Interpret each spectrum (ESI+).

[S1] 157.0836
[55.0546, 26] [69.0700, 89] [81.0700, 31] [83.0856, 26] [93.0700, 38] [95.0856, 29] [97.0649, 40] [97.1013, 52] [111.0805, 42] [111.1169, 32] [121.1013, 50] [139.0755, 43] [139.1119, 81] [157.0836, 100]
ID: Peaks explained: 97.0649 C6H9O+, 81.0700 C6H9+, 69.0700 C5H9+. Likely formula C6H14O3 ([M+Na]+, ion C6H14NaO3+). Eluted at 130 s.

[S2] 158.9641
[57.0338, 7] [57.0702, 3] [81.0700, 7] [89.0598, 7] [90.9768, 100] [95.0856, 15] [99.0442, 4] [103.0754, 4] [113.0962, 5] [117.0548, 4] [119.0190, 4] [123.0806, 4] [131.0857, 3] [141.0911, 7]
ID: No formula scored well. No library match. Eluted at 133 s.

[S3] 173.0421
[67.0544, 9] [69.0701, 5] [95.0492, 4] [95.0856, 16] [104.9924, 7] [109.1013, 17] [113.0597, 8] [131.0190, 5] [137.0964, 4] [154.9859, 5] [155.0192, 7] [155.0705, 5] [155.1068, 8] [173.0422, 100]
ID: No formula scored well. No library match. Eluted at 133 s.

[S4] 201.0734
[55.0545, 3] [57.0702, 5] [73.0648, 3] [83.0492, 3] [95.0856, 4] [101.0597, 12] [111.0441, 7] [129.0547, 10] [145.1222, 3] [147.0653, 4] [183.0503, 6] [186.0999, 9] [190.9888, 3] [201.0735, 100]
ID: Tentative composition C7H14NaO5+. (p = 0.88). Eluted at 129 s.

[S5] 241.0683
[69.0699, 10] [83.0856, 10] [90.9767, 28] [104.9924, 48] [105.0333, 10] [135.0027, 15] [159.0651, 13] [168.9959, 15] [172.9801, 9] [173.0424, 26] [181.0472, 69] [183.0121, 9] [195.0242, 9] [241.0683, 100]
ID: Precursor loses C2H4O2 to 181.0472. Main product ions: 181.0472 C7H10NaO4+, 173.0424 C5H10NaO5+, 159.0651 C7H11O4+, 105.0333 C7H5O+, 83.0856 C6H11+, 69.0699 C5H9+. Tentative composition C9H14NaO6+. Eluted at 134 s.

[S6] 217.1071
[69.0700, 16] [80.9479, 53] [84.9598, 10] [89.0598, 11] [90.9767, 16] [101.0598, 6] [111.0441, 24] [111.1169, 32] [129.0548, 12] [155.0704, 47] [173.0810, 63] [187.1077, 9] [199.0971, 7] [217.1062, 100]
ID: Precursor loses H2O to 199.0971. Main product ions: 173.0810 C8H13O4+, 155.0704 C8H11O3+, 111.1169 C8H15+, 111.0441 C6H7O2+. Likely formula C10H16O5 ([M+H]+, ion C10H17O5+). (p = 0.80). Eluted at 136 s.
Chance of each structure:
0.47 Lactone G (AA-DEG), O=C1CCCCC(=O)OCCOCCO1 as [M+H]+
0.08 bis(2-hydroxyethyl) hexanedioate, O=C(CCCCC(=O)OCCO)OCCO as [M+H-H2O]+
0.45 none of these

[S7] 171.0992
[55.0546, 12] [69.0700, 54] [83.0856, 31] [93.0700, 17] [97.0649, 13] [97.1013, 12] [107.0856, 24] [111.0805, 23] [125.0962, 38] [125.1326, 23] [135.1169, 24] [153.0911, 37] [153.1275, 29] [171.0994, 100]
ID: Low-mass fragments fit 97.0649 C6H9O+. No formula scored well. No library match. Eluted at 132 s.

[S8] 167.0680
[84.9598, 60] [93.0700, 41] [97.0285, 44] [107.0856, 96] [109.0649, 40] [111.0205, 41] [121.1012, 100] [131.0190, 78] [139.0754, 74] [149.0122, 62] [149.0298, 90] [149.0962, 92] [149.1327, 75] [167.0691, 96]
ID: Low-mass fragments fit 97.0285 C5H5O2+. No formula scored well. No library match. Eluted at 136 s.

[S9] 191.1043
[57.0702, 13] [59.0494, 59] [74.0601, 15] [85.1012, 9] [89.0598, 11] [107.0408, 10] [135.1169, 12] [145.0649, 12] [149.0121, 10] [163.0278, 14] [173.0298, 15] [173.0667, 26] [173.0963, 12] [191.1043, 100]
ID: Fragment formulas: 85.1012 C6H13+, 59.0494 C3H7O+, 57.0702 C4H9+. Tentative composition C10H16NaO2+. Eluted at 134 s.

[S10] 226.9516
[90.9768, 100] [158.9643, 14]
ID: Probably not a sample metabolite as such: salt cluster ion, C3HO4F3Na3+. (p = 0.97). Eluted at 132 s.

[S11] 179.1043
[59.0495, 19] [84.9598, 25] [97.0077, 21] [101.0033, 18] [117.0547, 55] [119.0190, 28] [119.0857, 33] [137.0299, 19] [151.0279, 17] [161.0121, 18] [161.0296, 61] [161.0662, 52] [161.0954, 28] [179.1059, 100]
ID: The ion is C9H16NaO2+. This ion alone may not settle the call. Eluted at 131 s.

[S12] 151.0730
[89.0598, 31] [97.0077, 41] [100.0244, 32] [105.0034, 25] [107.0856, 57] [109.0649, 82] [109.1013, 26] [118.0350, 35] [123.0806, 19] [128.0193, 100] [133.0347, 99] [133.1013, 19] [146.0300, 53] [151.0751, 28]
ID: Low-mass fragments fit 109.0649 C7H9O+, 89.0598 C4H9O2+. Often a marker: 89.0598 (polyethylene glycol unit); isomers are possible. No formula scored well. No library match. Eluted at 131 s.

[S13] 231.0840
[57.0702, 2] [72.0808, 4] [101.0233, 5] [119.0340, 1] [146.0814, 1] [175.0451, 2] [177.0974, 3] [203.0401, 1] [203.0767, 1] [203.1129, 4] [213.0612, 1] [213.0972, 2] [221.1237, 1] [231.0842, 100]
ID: Low-mass fragments fit 119.0340 C4H7O4+, 72.0808 C4H10N+, 57.0702 C4H9+. No formula scored well. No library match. Eluted at 131 s.

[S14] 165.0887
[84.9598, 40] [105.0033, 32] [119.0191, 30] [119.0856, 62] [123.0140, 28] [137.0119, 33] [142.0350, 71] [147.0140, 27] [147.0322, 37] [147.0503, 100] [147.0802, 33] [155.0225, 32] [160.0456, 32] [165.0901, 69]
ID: No formula scored well. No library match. Eluted at 129 s.

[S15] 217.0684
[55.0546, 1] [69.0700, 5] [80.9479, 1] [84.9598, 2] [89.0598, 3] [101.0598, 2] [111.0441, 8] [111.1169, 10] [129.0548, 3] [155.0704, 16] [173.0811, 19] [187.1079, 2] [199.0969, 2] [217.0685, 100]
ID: Tentative composition C7H14NaO6+. This spectrum alone may not be enough to confirm it. Eluted at 128 s.

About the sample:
Listed for the study as a whole: Synechococcus, environmental samples
Mass spectrometer: Q Exactive HF
Study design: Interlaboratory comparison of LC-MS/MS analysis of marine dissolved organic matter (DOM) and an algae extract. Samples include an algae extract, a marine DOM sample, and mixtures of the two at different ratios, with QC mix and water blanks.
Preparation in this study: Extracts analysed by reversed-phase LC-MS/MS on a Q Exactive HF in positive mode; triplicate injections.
Material: marine dissolved organic matter
Method: positive mode LC-MS/MS, Q Exactive HF
Data set: DOM Interlab-LCMS 2021 - Lab24
